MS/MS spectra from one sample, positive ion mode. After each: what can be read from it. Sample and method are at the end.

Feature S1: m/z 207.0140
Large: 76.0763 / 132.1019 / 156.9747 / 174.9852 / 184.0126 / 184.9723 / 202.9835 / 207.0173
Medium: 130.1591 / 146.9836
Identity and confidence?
No confident formula. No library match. It comes off at 21 s.

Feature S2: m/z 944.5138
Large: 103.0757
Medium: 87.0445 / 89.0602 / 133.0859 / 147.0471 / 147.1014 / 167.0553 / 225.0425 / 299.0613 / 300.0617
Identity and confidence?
Low-mass fragments fit 89.0602 C4H9O2+, 87.0445 C4H7O2+. No confident formula. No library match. It comes off at 545 s.

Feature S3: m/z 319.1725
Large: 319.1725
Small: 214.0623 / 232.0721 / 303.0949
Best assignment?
Tentative composition C13H28NaO7+. Another ion of the same compound would help confirm this. It comes off at 136 s.

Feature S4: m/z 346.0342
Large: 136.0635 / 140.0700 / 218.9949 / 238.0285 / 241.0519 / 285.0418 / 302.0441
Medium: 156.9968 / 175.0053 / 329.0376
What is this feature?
Probably not a sample metabolite as such: iron adduct ion, FeC12H18O8+. Estimated probability 0.85. It comes off at 52 s.

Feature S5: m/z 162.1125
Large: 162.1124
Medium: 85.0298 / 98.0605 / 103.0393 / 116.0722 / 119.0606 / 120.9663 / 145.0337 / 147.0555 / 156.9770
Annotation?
Composition C7H16NO3+; not identified further. A better scan would help confirm this. It comes off at 28 s.

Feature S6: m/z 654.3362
Large: 155.0701 / 173.0807 / 187.0963 [C9H15O4+] / 217.1068 [C10H17O5+]
Medium: 89.0602 [C4H9O2+] / 111.0442 [C6H7O2+] / 129.0546 [C6H9O3+] / 261.1328 [C12H21O6+] / 389.1799 [C18H29O9+] / 403.1955 [C19H31O9+]
Annotation?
Tentative composition C29H52NO15+. Estimated probability 0.75. It comes off at 282 s.

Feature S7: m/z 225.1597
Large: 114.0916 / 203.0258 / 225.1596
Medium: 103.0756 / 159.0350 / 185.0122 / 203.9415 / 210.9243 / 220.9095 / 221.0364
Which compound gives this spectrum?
Tentative composition C12H21N2O2+. It comes off at 58 s.

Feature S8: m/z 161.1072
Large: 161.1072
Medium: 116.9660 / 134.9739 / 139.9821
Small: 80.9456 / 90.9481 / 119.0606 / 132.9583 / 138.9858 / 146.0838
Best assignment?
Tentative composition C10H13N2+. The call may need more than this one scan. It comes off at 111 s.

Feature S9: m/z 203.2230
Large: 112.1124 / 129.1387 [C7H17N2+ (*CCCCNCCCN)]
Medium: 84.0814 [C5H10N+] / 113.1170 / 130.1423 / 203.2230 [C10H27N4+ (precursor)]
Small: 149.0729 / 158.1199 / 177.0237 / 179.0026
What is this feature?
Likely Spermine, NCCCNCCCCNCCCN (C10H26N4, [M+H]+). Class: Organonitrogen compounds. A better scan would help confirm this. Estimated probability 0.86. It comes off at 138 s.
Possible structures for C10H26N4 [M+H]+ (probability): Spermine, NCCCNCCCCNCCCN: 86% | something else: 14%

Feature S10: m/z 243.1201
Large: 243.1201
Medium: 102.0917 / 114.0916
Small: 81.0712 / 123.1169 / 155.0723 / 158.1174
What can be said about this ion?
Composition C10H20NaO5+; not identified further. Another ion of the same compound would help confirm this. It comes off at 87 s.

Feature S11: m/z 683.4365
Large: 103.0757 [C5H11O2+] / 683.4336 [C35H64NaO11+ (precursor)]
Medium: 89.0602 [C4H9O2+] / 133.0860 / 147.1015 [C7H15O3+] / 155.0701 / 285.0096
Small: 95.0164 / 147.0471 / 359.0284
Best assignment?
Likely formula C35H64O11 ([M+Na]+, ion C35H64NaO11+). Another ion of the same compound would help confirm this. Estimated probability 0.78. It comes off at 405 s.

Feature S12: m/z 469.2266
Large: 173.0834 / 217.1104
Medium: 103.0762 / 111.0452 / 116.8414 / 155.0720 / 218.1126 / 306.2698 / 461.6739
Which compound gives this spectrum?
Composition C20H37O12+; not identified further. Another ion of the same compound would help confirm this. Much of the strong signal is not assigned to this ion. It comes off at 115 s.

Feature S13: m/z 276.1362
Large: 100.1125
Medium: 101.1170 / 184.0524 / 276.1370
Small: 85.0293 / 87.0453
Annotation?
Low-mass fragments fit 100.1125 C6H14N+. Tentative formulas, best first: C12H23NO4P+ (58% of fragment height). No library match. It comes off at 55 s.

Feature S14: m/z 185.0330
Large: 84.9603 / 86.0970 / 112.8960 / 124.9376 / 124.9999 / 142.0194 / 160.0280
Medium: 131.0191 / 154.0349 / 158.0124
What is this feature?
No confident formula. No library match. It comes off at 21 s.

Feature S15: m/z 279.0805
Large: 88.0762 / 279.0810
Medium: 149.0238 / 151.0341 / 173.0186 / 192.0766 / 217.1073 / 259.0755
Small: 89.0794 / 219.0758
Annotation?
Precursor loses HF to 259.0755. Low-mass fragments fit 88.0762 C4H10NO+. Tentative formulas, best first: C13H15N2O3S+ (55% of fragment height). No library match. It comes off at 119 s.

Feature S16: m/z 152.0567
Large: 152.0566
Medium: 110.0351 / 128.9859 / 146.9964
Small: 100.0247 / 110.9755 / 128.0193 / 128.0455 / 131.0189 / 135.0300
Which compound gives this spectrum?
Composition C5H6N5O+; not identified further. It comes off at 24 s.

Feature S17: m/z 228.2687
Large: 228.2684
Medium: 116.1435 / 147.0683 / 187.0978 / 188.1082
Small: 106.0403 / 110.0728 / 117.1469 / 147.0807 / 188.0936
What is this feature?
Composition C15H34N+; not identified further. It comes off at 588 s.

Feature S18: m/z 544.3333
Large: 89.0602 [C4H9O2+] / 101.0601 [C5H9O2+] / 133.0860 / 155.0701 / 173.0807
Medium: 103.0769 [C5H11O2+] / 111.0444 [C6H7O2+] / 174.0869 / 217.1069 [C10H17O5+] / 261.1329 [C12H21O6+]
Identity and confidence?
[M+NH4]+ of C24H46O12; a weak lead is CCOCCOCCOCCOCCOCCOCCOCCOCCOC(=O)CCCCC(=O)O or something close to it. Estimated probability 0.51. It comes off at 183 s.
Possible structures for C24H46O12 [M+NH4]+ (probability): CCOCCOCCOCCOCCOCCOCCOCCOCCOC(=O)CCCCC(=O)O: 37% | something else: 63%

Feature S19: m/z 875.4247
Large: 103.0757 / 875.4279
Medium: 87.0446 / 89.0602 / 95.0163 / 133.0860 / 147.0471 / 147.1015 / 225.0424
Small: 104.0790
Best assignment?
Low-mass fragments fit 89.0602 C4H9O2+, 87.0446 C4H7O2+. No confident formula. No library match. It comes off at 540 s.

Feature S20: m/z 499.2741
Large: 89.0602 [C4H9O2+] / 155.0702 / 173.0808
Medium: 111.0443 [C6H7O2+] / 129.0547 [C6H9O3+] / 133.0859 / 174.0841 / 217.1069 [C10H17O5+] / 261.1331 [C12H21O6+] / 305.1595 [C14H25O7+]
What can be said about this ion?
[M+H]+ of C22H42O12; a weak lead is O=C(O)CCCCC(=O)OCCOCCOCCOCCOCCOCCOCCOCCO or something close to it. Estimated probability 0.51. It comes off at 180 s.
Possible structures for C22H42O12 [M+H]+ (probability): O=C(O)CCCCC(=O)OCCOCCOCCOCCOCCOCCOCCOCCO: 40% | O=C(CCCCC(=O)OCCOCCOCCOCCO)OCCOCCOCCOCCO: 4% | something else: 56%

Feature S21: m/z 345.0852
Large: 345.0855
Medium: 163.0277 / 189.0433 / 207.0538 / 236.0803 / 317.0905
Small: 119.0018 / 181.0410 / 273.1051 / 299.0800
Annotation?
Precursor loses CO to 317.0905, CH2O2 to 299.0800. Tentative formulas, best first: C12H17N4O6S+ (89% of fragment height). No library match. It comes off at 169 s.

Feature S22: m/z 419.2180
Large: 123.0918 [C7H11N2+] / 140.0681
Medium: 124.0951 / 141.0717 / 141.1152 / 149.0709 [C8H9N2O+] / 271.1552 [C15H19N4O+] / 297.1395 [C21H17N2+]
Small: 106.0667 / 108.0696
Which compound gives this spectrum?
[M+H]+ of C23H26N6O2; a weak lead is Cc1ccc(NC(=O)NC(C)c2ccccn2)cc1NC(=O)NC(C)c1ccccn1 or something close to it. Class: Benzene and substituted derivatives. Estimated probability 0.51. It comes off at 132 s.

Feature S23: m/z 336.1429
Large: 336.1429 [C16H19N5NaO2+ (precursor)]
Medium: 214.0585 [C9H9N3NaO2+]
Small: 103.0765 [C5H11O2+] / 145.0755 [C9H9N2+] / 147.0910 [C9H11N2+] / 188.0820 [C10H10N3O+] / 215.0639 / 319.1162 [C16H16N4NaO2+ (NH3 lost)]
What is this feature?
Likely formula C16H19N5O2 ([M+Na]+, ion C16H19N5NaO2+). Estimated probability 0.82. It comes off at 138 s.

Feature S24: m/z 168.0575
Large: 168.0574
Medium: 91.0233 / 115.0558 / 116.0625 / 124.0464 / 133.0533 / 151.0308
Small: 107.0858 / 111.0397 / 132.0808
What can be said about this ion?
Tentative composition C9H11ClN+. May be an in-source fragment. It comes off at 182 s.

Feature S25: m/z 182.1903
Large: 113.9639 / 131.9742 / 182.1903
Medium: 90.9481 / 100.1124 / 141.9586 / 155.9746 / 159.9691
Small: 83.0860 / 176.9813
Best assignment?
Composition C12H24N+; not identified further. Much of the strong signal is not assigned to this ion. It comes off at 48 s.

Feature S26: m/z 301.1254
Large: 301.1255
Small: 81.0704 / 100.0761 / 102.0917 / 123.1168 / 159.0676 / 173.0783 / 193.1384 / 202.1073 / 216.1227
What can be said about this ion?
Low-mass fragments fit 123.1168 C9H15+, 81.0704 C6H9+. No confident formula. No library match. It comes off at 142 s.

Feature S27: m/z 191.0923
Large: 101.0601 [C5H9O2+ (C3H6O3 lost)] / 111.0444 [C6H7O2+ (C2H8O3 lost)] / 139.9821 / 155.0702 / 167.9770 / 173.0808
Medium: 83.0497 [C5H7O+] / 116.9664 / 129.0547 [C6H9O3+ (C2H6O2 lost)] / 174.0843
Best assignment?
Likely formula C8H14O5 ([M+H]+, ion C8H15O5+). A better scan would help confirm this. Estimated probability 0.91. It comes off at 80 s.
Possible structures for C8H14O5 [M+H]+ (probability): 6-(2-hydroxyethoxy)-6-oxohexanoic acid, O=C(O)CCCCC(=O)OCCO: 34% | 5-(2-hydroxy-1,3-dioxolan-2-yl)pentanoic acid, O=C(O)CCCCC1(O)OCCO1: 4% | something else: 62%

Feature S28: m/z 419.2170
Large: 123.0918 [C7H11N2+]
Medium: 108.0685 / 124.0954 / 149.0709 [C8H9N2O+] / 271.1551 [C15H19N4O+] / 297.1342 [C16H17N4O2+]
Small: 103.0769 / 106.0667 [C7H8N+] / 150.0744 / 272.1585
Annotation?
[M+H]+ of C23H26N6O2; a weak lead is Cc1ccc(NC(=O)NC(C)c2ccccn2)cc1NC(=O)NC(C)c1ccccn1 or something close to it. Class: Benzene and substituted derivatives. Estimated probability 0.51. It comes off at 170 s.

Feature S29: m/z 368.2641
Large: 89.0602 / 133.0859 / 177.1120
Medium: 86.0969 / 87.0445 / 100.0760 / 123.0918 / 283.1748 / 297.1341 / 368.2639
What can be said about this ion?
Low-mass fragments fit 123.0918 C7H11N2+, 89.0602 C4H9O2+, 87.0445 C4H7O2+, 86.0969 C5H12N+. Tentative formulas, best first: C17H38NO7+ (74% of fragment height). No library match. It comes off at 181 s.

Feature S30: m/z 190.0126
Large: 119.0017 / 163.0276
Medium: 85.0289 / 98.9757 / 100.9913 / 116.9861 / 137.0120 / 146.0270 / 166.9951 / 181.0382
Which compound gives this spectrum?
Tentative composition C5H5KN5O+. Another ion of the same compound would help confirm this. Much of the strong signal is not assigned to this ion. It comes off at 22 s.

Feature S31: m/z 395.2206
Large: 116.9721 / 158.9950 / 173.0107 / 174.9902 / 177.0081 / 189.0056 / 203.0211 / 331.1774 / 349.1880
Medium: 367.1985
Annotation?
No confident formula. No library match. It comes off at 495 s.

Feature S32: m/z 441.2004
Large: 441.2004 [C23H26N6NaO2+ (precursor)]
Medium: 319.1154 [C16H16N4NaO2+]
Small: 103.0765 [C5H11O2+] / 179.1276 [C7H16N4Na+] / 193.9335 / 293.1432 [C19H19NO2+•] / 298.1163 / 342.1123 / 381.8109 / 408.3366
Identity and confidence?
[M+Na]+ of C23H26N6O2; a weak lead is Cc1ccc(NC(=O)NC(C)c2ccccn2)cc1NC(=O)NC(C)c1ccccn1 or something close to it. Class: Benzene and substituted derivatives. Another ion of the same compound would help confirm this. Estimated probability 0.51. It comes off at 132 s.

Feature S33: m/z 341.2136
Large: 89.0602 [C4H9O2+] / 103.0757 [C5H11O2+] / 133.0859 / 213.0235
Medium: 123.0934 / 147.1015 [C7H15O3+] / 149.0709 / 155.0702 / 187.0078 / 214.0286
Which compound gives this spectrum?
Likely formula C15H32O8 ([M+H]+, ion C15H33O8+). Class: Organooxygen compounds. Estimated probability 0.81. It comes off at 170 s.
Possible structures for C15H32O8 [M+H]+ (probability): CC(O)COCCOCCOCCOCCOCCOCCO: 8% | OCCCOCCOCCOCCOCCOCCOCCO: 5% | COCCOCCOCCOCCOCCOCCOCCO: 4% | something else: 83%

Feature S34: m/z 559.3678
Large: 89.0602 [C4H9O2+] / 103.0757 [C5H11O2+]
Medium: 87.0446 [C4H7O2+] / 87.0809 [C5H11O+] / 104.0790 / 117.0912 [C6H13O2+] / 131.1067 [C7H15O2+] / 133.0860 / 147.1015 [C7H15O3+] / 175.1327 [C9H19O3+]
What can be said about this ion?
Tentative composition C26H55O12+. Estimated probability 0.60. It comes off at 225 s.
Possible structures for C26H54O12 [M+H]+ (probability): COCCOCCOCCOCCOCCOCCOCCOCCOCCOCCOCCOC(C)C: 24% | CCCOCCOCCOCCOCCOCCOCCOCCOCCOCCOCCOCCOC: 16% | something else: 60%

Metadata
Organism or sample type: Homo sapiens
Instrument: Q Exactive
Preparation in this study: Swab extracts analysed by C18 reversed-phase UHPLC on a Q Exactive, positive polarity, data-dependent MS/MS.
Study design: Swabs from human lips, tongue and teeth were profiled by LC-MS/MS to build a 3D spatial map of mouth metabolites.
Method: C18 RP-UHPLC, Q Exactive, positive mode
Material: mouth swab
Study: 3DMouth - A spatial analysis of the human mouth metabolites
Tags: Human, Swab, Mouth, Teeth
Accession: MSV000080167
